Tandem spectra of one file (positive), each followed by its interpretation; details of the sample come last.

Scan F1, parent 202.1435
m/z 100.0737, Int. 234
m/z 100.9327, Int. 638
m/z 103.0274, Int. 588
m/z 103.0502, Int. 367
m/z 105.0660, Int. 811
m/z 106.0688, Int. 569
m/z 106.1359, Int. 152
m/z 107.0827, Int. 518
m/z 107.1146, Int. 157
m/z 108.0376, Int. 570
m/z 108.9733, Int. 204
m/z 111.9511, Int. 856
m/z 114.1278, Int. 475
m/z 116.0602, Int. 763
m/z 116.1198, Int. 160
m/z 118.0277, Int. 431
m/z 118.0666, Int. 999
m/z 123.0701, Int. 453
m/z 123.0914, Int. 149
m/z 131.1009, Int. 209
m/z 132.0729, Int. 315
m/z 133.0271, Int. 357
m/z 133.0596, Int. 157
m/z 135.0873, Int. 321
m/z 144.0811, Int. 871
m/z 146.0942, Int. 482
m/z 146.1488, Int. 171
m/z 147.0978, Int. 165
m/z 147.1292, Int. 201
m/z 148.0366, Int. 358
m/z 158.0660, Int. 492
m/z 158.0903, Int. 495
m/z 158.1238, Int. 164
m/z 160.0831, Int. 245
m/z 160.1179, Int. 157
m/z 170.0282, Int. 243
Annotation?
Best ion formula, uncertain: C10H20NO3+. Much of the strong signal is not assigned to this ion. RT 14.6 min.

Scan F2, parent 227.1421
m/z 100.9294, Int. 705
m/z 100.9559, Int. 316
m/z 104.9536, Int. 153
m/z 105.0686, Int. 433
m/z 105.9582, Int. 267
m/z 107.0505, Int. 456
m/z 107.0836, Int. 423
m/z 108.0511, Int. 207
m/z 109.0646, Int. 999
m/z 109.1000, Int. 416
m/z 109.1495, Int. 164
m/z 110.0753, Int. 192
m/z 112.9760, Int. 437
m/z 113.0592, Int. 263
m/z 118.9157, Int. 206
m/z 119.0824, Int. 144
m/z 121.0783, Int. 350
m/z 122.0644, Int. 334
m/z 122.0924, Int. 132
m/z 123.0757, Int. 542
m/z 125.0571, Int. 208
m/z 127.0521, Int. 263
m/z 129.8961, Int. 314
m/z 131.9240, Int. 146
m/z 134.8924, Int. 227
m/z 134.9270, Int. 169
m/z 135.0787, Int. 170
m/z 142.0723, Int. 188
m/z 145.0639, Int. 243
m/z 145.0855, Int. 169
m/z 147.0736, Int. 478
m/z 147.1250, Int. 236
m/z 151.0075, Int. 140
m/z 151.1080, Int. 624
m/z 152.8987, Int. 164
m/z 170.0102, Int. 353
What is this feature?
Fragments with one fitting formula: 151.1080 C5H15N2O3+. RT 14.9 min.

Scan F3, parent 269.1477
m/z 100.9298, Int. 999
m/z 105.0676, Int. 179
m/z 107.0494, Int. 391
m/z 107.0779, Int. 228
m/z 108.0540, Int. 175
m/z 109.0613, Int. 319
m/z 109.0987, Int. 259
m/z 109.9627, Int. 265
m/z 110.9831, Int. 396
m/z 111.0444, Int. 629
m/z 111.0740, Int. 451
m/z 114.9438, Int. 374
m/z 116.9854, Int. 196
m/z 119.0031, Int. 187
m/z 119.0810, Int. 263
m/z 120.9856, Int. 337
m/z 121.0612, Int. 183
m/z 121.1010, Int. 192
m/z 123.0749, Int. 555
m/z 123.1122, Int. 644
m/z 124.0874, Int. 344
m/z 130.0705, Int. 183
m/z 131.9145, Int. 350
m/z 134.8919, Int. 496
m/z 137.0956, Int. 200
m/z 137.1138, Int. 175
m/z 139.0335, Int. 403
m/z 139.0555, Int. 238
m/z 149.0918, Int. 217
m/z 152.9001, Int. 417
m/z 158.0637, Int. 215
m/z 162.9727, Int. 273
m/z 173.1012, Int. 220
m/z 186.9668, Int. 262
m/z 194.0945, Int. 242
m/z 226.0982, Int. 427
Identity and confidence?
Fragments with one fitting formula: 149.0918 C5H13N2O3+, 121.1010 C9H13+, 119.0810 C4H11N2O2+. RT 15.0 min.

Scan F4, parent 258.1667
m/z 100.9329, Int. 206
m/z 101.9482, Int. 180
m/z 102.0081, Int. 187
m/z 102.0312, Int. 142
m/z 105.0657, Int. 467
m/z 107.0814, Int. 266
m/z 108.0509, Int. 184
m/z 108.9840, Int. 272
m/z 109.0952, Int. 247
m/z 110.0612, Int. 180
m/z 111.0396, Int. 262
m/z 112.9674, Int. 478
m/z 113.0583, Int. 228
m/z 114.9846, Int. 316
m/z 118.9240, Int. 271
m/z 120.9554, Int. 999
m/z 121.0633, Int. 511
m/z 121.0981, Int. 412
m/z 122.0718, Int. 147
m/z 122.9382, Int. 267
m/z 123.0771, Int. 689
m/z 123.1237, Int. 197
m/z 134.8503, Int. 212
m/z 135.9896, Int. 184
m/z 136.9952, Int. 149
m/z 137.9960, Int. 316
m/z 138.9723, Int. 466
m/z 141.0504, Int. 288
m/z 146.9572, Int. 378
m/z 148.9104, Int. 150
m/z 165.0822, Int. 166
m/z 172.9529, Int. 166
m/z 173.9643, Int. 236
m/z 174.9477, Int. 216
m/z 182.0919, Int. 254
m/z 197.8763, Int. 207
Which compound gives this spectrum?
Fragments with one fitting formula: 107.0814 C3H11N2O2+. RT 15.1 min.

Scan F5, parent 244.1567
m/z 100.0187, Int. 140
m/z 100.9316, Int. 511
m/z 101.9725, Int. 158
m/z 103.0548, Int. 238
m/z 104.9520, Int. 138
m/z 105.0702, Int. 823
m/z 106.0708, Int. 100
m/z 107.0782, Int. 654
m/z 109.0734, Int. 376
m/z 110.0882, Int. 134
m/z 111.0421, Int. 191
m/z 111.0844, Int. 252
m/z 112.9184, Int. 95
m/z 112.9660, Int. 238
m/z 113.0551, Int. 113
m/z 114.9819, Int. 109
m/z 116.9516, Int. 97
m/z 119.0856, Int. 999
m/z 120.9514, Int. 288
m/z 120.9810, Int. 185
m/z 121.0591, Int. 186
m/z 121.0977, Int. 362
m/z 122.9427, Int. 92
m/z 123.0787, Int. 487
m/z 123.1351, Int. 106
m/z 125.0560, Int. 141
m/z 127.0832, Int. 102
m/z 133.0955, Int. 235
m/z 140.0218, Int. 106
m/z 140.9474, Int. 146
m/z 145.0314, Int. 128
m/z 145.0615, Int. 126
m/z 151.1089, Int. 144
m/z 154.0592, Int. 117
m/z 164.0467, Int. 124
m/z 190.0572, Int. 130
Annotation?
Not annotated. RT 15.1 min.

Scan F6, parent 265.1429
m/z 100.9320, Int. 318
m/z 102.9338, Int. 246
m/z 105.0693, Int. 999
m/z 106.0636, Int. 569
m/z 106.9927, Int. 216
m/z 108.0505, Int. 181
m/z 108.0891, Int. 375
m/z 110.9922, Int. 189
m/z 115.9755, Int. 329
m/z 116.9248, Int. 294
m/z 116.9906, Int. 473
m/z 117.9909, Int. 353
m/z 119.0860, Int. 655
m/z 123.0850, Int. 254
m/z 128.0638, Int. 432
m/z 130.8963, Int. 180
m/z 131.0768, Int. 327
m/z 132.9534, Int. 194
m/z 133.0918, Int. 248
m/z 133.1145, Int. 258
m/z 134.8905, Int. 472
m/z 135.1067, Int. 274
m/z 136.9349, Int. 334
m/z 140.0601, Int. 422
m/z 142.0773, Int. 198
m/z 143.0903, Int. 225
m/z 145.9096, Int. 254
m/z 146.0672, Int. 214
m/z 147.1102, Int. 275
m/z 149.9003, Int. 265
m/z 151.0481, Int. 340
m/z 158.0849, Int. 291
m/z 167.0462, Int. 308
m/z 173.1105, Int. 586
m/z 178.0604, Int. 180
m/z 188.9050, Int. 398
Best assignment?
Best ion formula, uncertain: C15H21O4+. Much of the strong signal is not assigned to this ion. RT 15.1 min.

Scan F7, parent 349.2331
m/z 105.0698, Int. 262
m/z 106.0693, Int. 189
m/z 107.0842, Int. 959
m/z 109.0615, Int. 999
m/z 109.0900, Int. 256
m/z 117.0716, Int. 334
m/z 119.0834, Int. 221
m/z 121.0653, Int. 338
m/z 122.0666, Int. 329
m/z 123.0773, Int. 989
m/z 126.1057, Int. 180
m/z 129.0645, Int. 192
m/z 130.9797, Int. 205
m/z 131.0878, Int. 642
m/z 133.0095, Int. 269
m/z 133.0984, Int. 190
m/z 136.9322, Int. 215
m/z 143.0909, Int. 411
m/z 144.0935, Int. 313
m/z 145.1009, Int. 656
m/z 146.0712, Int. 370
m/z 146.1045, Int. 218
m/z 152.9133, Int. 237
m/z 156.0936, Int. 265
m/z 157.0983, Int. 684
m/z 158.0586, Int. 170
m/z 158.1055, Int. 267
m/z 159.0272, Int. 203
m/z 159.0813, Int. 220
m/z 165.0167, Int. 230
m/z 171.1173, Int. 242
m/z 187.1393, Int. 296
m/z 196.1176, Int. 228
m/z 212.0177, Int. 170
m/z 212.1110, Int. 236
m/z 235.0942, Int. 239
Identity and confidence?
Fragments with one fitting formula: 171.1173 C13H15+, 146.0712 C8H8N3+, 145.1009 C11H13+, 121.0653 C8H9O+, 105.0698 C8H9+. RT 15.2 min.

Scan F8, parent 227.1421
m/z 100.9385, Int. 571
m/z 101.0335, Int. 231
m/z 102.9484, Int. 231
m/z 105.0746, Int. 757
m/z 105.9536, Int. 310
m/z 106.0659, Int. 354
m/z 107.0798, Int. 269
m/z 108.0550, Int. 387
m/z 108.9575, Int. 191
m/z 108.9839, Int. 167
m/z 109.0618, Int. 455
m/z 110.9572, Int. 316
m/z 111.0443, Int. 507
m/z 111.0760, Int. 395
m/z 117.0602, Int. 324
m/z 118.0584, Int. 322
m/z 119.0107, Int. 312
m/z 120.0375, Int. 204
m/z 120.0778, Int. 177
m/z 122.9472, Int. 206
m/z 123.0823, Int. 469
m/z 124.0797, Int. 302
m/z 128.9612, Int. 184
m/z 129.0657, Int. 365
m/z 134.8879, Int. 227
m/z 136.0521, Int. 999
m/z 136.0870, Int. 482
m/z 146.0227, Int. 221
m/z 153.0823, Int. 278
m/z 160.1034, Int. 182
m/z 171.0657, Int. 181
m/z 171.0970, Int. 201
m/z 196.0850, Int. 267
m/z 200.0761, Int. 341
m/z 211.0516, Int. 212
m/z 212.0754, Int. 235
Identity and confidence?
No confident match or formula. RT 15.5 min.

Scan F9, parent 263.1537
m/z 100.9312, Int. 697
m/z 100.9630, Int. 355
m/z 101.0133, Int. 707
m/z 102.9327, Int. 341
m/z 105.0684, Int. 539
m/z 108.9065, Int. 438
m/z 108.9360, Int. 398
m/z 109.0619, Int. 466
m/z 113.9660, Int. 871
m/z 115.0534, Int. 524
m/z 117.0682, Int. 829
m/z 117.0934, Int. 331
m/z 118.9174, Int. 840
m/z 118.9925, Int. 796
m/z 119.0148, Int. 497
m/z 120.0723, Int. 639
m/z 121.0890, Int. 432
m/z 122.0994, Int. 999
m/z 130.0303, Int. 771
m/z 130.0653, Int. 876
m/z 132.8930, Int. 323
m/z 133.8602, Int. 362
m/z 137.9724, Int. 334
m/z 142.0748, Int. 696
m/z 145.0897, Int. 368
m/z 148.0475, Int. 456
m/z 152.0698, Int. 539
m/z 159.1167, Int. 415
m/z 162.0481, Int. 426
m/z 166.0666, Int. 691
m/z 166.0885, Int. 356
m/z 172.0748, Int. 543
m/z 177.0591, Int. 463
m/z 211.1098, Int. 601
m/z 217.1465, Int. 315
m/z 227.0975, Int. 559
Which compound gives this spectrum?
Fragments with one fitting formula: 130.0653 C9H8N+. RT 15.6 min.

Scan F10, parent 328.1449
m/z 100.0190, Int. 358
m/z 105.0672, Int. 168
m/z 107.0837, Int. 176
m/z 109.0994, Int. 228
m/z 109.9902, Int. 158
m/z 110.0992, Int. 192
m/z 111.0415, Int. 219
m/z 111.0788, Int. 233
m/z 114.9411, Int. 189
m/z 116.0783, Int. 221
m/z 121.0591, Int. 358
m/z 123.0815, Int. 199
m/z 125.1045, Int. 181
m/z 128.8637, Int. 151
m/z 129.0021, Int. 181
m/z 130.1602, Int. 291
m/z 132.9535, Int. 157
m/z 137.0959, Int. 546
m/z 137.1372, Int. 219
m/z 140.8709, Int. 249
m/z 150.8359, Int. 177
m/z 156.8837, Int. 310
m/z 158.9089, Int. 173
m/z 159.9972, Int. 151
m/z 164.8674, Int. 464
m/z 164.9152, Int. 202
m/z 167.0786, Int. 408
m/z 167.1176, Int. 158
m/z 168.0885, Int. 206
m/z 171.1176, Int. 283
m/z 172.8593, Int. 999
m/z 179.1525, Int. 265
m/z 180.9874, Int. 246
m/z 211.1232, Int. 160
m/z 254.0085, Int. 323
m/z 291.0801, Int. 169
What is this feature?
Fragments with one fitting formula: 171.1176 C13H15+. RT 15.7 min.

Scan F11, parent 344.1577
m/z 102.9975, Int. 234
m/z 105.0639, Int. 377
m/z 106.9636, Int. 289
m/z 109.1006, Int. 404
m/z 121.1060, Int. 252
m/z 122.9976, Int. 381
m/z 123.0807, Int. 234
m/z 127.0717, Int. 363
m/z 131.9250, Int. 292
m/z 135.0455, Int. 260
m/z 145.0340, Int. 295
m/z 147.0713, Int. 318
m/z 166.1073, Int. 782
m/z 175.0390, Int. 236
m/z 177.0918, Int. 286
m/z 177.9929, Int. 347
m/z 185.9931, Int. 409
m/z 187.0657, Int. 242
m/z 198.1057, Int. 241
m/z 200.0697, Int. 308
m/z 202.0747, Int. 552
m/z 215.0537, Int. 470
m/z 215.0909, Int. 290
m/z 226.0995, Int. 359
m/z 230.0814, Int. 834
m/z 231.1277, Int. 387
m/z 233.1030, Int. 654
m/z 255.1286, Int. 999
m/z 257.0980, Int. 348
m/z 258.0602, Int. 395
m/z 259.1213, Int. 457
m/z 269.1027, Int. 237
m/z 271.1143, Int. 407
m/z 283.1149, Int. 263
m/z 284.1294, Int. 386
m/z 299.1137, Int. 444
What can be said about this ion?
Fragments with one fitting formula: 109.1006 C8H13+. RT 15.7 min.

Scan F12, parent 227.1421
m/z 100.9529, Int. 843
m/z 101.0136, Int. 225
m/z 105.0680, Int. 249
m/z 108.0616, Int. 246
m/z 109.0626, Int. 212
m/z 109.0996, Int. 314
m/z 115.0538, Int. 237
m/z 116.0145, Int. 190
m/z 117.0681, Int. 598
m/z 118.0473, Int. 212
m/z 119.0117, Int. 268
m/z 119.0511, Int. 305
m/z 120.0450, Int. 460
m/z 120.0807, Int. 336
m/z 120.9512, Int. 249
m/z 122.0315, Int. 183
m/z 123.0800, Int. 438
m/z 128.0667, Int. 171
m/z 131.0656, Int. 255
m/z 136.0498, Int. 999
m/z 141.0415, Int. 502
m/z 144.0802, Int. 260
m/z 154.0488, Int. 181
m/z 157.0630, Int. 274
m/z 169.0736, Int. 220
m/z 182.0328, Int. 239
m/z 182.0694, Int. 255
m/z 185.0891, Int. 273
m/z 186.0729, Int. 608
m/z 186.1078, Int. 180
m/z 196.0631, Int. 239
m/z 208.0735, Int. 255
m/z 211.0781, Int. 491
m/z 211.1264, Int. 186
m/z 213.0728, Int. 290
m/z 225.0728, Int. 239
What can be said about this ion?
Fragments with one fitting formula: 115.0538 C9H7+. RT 15.9 min.

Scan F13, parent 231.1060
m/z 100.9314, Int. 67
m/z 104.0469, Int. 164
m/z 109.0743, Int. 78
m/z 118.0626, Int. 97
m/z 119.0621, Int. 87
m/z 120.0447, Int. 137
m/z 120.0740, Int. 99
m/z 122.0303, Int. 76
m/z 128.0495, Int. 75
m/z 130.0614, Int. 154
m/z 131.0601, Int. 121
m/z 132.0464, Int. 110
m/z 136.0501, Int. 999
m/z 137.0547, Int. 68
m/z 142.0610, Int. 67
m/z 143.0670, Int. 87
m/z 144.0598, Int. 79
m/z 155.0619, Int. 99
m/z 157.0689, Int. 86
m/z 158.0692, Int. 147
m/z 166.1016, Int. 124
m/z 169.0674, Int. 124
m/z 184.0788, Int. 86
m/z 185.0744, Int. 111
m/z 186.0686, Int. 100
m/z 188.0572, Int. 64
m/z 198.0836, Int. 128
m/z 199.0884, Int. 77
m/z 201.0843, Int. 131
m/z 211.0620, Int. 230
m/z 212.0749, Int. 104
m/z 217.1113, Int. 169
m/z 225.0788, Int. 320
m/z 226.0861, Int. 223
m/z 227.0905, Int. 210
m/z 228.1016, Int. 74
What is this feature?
No annotation. RT 15.9 min.

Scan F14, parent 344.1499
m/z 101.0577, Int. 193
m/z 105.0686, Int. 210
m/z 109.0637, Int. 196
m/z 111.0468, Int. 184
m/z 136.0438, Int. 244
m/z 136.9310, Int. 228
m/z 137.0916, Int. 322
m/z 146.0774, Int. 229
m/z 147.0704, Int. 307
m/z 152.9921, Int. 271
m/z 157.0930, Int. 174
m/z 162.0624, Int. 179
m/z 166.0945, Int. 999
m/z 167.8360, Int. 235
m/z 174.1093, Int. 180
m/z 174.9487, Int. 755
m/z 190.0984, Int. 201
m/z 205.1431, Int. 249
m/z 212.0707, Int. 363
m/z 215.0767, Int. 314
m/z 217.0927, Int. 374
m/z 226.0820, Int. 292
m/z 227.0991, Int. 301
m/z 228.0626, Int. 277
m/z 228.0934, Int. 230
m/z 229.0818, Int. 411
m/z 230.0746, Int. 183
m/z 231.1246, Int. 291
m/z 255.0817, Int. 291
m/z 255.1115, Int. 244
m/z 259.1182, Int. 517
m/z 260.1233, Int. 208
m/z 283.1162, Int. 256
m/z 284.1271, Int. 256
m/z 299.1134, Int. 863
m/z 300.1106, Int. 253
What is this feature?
Best ion formula, uncertain: C19H22NO5+. Much of the strong signal is not assigned to this ion. RT 16.0 min.

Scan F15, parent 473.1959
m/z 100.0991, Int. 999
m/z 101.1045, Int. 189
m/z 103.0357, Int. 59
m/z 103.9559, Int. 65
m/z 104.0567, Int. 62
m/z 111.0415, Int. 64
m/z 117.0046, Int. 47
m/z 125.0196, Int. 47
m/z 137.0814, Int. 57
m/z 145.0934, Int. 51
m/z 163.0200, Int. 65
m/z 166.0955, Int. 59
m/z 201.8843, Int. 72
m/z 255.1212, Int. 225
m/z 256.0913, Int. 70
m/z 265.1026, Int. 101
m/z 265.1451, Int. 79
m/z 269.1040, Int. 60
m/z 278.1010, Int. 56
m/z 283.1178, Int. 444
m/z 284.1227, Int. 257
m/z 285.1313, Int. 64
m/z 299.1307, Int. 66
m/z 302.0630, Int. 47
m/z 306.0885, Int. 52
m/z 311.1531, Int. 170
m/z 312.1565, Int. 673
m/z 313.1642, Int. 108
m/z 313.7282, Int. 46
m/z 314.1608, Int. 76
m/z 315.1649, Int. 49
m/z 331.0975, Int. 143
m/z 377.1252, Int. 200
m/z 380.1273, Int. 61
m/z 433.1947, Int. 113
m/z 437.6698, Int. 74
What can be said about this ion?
Best ion formula, uncertain: C22H29N6O4S+. (p = 0.56). RT 16.3 min.
Peak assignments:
256.0913 = C14H14N3S+
278.1010 = C18H16NS+
284.1227 = C16H18N3S+
302.0630 = C19H12NOS+
306.0885 = C17H12N3O3+
311.1531 = C14H23N4O2S+
315.1649 = C17H23N4S+
331.0975 = C14H15N6O2S+
Chance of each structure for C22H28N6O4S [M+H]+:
CCCc1nc(C)c2c(=O)[nH]c(-c3cc(S(=O)(=O)N4C=CN(C)CC4)ccc3OCC)nn12 (in silico): 0.11
not listed: 0.89

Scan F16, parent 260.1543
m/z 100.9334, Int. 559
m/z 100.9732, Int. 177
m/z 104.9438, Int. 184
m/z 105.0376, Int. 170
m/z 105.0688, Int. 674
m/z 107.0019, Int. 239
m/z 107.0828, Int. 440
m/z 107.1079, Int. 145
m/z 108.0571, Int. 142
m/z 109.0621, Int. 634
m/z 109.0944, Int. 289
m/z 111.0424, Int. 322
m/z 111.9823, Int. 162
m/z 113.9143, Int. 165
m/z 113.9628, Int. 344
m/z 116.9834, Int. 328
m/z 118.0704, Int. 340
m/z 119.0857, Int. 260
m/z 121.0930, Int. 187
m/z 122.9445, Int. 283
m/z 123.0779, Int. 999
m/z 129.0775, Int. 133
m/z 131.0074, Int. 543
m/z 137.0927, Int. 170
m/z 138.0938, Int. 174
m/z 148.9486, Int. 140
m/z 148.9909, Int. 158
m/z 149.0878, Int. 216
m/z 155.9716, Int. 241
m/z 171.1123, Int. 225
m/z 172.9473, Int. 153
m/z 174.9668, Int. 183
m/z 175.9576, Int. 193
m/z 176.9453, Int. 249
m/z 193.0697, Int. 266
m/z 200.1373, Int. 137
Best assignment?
Not annotated. RT 16.4 min.

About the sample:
Listed for the study as a whole: rat, mouse
Acquired on: 6530 QTOF/MS
Preparation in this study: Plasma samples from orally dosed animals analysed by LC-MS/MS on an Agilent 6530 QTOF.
Sample: material: plasma
Project: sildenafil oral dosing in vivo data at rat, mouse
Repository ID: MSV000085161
